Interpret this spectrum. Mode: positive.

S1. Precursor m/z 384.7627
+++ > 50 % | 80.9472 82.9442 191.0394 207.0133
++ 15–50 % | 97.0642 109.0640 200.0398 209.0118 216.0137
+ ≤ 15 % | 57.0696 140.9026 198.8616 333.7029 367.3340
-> Low-mass fragments fit 109.0640 C7H9O+, 97.0642 C6H9O+, 57.0696 C4H9+. Observed at 1.0 min.

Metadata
Species: Homo sapiens
MS platform: Orbitrap Fusion Lumos
Extract: cold ethanol protein precipitation
Group: suite 3 material C
Method: C18 HSS T3, positive mode
Material: plasma (NIST RM 8231 suite)
Study: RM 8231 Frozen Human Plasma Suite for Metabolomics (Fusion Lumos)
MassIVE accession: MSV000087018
